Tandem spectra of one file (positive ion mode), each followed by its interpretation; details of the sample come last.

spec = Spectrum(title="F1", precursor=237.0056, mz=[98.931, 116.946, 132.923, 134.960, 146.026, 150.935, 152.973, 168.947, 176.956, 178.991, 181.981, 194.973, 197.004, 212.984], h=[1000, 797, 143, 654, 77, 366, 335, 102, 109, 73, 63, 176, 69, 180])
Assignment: Likely inorganic or metal-containing ion. Confidence 0.80. Eluted at 2.0 min.

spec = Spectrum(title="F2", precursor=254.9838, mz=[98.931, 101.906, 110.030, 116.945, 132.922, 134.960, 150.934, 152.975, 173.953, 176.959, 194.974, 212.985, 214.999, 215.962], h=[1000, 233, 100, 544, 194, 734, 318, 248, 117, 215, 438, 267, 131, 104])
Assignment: Likely inorganic or metal-containing ion. Confidence 0.80. Eluted at 3.2 min.

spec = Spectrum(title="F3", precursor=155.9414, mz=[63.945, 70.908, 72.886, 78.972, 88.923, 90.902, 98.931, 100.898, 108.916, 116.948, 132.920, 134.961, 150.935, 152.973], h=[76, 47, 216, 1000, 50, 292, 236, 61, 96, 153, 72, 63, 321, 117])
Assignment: Likely inorganic or metal-containing ion. Confidence 0.80. Eluted at 1.8 min.

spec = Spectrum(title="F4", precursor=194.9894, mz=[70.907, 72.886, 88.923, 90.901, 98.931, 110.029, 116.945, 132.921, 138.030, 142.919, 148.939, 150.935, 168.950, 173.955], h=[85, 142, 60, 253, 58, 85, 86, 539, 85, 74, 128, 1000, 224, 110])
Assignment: Likely inorganic or metal-containing ion. Confidence 0.80. Eluted at 2.0 min.

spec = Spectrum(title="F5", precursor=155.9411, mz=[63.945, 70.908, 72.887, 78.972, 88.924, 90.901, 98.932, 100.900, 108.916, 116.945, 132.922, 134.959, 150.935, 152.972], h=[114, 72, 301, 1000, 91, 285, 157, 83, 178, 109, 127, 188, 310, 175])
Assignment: Likely inorganic or metal-containing ion. Confidence 0.80. Eluted at 1.9 min.

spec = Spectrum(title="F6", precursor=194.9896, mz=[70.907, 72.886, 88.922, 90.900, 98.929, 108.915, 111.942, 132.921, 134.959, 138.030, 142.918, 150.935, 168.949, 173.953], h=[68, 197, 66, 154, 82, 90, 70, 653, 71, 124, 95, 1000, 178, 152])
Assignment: Likely inorganic or metal-containing ion. Confidence 0.80. Eluted at 2.0 min.

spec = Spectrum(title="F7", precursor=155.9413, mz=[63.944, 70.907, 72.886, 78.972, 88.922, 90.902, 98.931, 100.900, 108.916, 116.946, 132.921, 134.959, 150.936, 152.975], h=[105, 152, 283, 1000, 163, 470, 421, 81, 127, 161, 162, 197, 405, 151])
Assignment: Likely inorganic or metal-containing ion. Confidence 0.80. Eluted at 1.7 min.

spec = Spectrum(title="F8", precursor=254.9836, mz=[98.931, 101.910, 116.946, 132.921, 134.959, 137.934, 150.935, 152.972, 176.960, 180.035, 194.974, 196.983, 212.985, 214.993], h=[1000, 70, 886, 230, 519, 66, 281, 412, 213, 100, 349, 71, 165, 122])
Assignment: Likely inorganic or metal-containing ion. Confidence 0.80. Eluted at 3.1 min.

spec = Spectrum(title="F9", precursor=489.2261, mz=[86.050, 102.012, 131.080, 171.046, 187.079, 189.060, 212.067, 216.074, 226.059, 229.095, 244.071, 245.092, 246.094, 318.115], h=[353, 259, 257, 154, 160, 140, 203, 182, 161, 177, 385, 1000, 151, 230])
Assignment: Fragments with one fitting formula: 131.080 C5H11N2O2+. No formula scored well. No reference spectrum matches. Eluted at 1.9 min.

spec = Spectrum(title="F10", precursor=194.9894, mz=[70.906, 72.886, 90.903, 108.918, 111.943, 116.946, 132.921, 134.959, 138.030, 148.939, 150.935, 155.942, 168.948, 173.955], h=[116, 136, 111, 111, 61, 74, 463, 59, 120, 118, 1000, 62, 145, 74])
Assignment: Likely inorganic or metal-containing ion. Confidence 0.80. Eluted at 1.9 min.

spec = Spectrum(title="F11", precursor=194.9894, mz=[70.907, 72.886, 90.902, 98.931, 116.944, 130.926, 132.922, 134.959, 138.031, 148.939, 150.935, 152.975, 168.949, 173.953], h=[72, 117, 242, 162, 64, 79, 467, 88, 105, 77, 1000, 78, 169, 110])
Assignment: Likely inorganic or metal-containing ion. Confidence 0.80. Eluted at 1.7 min.

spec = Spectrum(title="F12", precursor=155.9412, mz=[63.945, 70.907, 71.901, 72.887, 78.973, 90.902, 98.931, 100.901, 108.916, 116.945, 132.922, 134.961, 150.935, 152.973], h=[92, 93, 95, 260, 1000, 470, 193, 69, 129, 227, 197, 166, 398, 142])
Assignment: Likely inorganic or metal-containing ion. Confidence 0.80. Eluted at 1.8 min.

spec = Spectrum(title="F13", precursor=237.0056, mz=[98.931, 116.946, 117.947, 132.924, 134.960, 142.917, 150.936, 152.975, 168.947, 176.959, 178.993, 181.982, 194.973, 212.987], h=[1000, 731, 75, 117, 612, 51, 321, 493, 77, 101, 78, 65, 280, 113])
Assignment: Likely inorganic or metal-containing ion. Confidence 0.80. Eluted at 1.9 min.

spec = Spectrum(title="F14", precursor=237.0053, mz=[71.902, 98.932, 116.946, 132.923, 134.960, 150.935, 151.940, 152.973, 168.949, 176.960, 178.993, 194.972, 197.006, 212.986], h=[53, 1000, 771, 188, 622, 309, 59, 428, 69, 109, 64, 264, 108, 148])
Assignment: Likely inorganic or metal-containing ion. This scan alone may not settle the call. Confidence 0.78. Eluted at 1.9 min.

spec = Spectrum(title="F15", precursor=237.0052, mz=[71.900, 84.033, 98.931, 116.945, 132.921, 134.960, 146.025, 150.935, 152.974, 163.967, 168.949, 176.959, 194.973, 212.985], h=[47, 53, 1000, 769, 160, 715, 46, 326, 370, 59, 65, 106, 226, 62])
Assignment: Likely inorganic or metal-containing ion. Confidence 0.80. Eluted at 2.0 min.

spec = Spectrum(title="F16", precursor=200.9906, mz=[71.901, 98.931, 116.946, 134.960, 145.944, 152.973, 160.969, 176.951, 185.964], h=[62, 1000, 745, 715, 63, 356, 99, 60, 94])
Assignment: Likely inorganic or metal-containing ion. Confidence 0.80. Eluted at 3.1 min.

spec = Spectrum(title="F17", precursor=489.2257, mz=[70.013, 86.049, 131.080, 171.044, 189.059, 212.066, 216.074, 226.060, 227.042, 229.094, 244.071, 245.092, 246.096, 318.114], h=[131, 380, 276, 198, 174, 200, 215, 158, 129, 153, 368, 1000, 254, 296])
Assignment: Fragments with one fitting formula: 131.080 C5H11N2O2+. No formula scored well. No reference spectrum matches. Eluted at 1.9 min.

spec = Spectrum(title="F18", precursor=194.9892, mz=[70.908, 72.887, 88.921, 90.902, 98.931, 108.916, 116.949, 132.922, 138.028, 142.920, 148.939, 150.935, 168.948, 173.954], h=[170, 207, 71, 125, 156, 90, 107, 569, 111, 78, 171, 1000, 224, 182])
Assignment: Likely inorganic or metal-containing ion. Confidence 0.80. Eluted at 1.9 min.

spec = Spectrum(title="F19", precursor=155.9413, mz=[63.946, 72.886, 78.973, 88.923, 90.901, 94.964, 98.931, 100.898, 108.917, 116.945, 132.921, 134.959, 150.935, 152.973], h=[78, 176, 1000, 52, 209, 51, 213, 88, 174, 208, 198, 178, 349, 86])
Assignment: Likely inorganic or metal-containing ion. Confidence 0.80. Eluted at 2.0 min.

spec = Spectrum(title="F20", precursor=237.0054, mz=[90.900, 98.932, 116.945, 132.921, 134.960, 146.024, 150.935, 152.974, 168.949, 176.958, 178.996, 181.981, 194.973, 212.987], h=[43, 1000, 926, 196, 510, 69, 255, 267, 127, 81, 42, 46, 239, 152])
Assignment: Likely inorganic or metal-containing ion. Confidence 0.80. Eluted at 1.8 min.

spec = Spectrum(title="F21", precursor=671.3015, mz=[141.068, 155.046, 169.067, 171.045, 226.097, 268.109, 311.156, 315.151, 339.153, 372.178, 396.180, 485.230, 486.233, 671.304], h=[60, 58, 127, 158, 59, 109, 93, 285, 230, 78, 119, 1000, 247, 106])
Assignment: Formula candidates: C35H47N2O9S+, score 0.09. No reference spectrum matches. Eluted at 2.1 min.

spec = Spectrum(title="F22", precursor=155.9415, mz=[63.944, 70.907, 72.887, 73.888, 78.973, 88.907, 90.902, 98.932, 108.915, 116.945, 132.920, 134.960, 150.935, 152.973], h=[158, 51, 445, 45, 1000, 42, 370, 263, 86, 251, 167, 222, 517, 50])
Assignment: Likely inorganic or metal-containing ion. Confidence 0.80. Eluted at 1.8 min.

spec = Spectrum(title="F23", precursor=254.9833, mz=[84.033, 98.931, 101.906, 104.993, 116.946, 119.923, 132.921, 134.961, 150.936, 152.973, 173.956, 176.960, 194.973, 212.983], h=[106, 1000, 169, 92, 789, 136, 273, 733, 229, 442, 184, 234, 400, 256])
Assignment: Likely inorganic or metal-containing ion. Confidence 0.80. Eluted at 3.1 min.

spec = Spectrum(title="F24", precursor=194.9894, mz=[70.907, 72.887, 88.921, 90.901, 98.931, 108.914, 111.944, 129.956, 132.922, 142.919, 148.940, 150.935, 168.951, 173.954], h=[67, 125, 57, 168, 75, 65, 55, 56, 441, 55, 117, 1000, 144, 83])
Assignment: Likely inorganic or metal-containing ion. Confidence 0.80. Eluted at 2.1 min.

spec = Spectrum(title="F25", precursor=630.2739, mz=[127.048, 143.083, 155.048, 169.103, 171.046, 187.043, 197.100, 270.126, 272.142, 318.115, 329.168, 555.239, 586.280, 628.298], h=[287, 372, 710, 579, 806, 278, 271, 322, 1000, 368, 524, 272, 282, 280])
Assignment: Neutral losses: CO2 to 586.280, C2H5NO2 to 555.239. No formula scored well. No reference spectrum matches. Eluted at 2.4 min.

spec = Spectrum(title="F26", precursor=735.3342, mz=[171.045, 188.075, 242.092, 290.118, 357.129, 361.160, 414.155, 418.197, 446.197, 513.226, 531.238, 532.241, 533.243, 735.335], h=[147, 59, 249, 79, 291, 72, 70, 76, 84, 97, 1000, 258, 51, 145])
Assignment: No formula scored well. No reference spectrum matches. Eluted at 2.9 min.

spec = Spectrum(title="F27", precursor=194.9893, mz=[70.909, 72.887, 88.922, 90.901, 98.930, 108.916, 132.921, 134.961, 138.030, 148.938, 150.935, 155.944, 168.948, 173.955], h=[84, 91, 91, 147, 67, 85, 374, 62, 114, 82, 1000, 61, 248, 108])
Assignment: Likely inorganic or metal-containing ion. Confidence 0.80. Eluted at 1.8 min.

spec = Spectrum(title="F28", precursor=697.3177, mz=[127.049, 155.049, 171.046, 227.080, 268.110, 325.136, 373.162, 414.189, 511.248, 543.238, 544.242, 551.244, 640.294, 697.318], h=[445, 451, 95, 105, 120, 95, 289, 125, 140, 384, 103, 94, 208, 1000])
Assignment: Formula candidates: C33H49N2O14+, score 0.38. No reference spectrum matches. Eluted at 2.3 min.

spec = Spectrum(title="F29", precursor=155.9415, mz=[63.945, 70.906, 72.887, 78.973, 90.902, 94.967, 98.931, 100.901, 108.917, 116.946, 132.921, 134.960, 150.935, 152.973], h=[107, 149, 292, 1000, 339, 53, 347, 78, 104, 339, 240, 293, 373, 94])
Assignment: Likely inorganic or metal-containing ion. Confidence 0.80. Eluted at 1.9 min.

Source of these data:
Organism: Paenibacillus peoriae
Instrument: impact HD
Sample metadata: setting: growth temperature 28 C; strain: DSM 8320; extract: water; medium: DSMZ medium 514
Data set: Untargeted LC-MS/MS bacterial exometabolome
